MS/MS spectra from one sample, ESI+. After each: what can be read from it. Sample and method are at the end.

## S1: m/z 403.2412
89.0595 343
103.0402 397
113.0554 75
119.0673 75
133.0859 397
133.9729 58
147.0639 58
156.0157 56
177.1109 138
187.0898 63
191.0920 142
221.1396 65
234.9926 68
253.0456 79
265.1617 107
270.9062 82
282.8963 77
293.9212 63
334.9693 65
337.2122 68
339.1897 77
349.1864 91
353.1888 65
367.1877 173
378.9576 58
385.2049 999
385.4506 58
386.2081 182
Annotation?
By mass alone: 133.0859 C6H13O3+, 89.0595 C4H9O2+. Commonly read as 133.0859 (polyethylene glycol unit), 89.0595 (polyethylene glycol unit), though other structures fit. No confident formula. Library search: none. RT = 2.5 min

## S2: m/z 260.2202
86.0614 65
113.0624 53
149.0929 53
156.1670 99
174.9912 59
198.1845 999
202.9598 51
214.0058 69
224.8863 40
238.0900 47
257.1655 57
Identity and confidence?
Ion C14H30NO3+, likely [M+H]+ of C14H29NO3; structure open. This scan alone may not settle the call. RT = 4.5 min.
Assigned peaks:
  m/z 198.1845 C12H24NO+ (C2H6O2 lost)
Possible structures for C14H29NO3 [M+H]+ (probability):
  N-[2-(2-hydroxyethoxy)ethyl]decanamide, CCCCCCCCCC(=O)NCCOCCO: 0.12
  N-[2-(2-hydroxyethoxy)ethyl]-N-octylacetamide, CCCCCCCCN(CCOCCO)C(C)=O: 0.04
  N-[3-(2-hydroxyethoxy)propyl]nonanamide, CCCCCCCCC(=O)NCCCOCCO: 0.04
  none of these: 0.80

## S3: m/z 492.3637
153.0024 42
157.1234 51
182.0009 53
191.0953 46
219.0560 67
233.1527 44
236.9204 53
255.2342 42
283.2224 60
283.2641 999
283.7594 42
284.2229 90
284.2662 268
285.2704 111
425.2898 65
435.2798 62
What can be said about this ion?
Tentative composition C26H51O8+. The selected precursor is its M+1 isotope peak. RT = 7.5 min

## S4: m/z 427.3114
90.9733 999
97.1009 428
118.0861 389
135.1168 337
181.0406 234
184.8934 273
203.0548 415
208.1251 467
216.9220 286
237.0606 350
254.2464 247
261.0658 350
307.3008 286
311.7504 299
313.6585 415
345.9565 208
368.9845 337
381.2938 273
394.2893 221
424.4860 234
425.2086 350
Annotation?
By mass alone: 135.1168 C10H15+, 118.0861 C5H12NO2+, 97.1009 C7H13+. No confident formula. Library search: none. RT = 10.0 min

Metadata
Sample origin: Homo sapiens
Instrument: maXis impact HD
Study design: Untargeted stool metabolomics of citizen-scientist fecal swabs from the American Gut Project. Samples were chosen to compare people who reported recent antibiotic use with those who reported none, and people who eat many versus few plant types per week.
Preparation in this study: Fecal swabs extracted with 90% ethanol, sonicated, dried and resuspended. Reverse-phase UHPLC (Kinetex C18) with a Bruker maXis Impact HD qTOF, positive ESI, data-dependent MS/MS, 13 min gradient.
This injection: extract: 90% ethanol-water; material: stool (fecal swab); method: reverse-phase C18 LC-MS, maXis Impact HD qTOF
Title: American Gut Phase 1 - Metabolomics
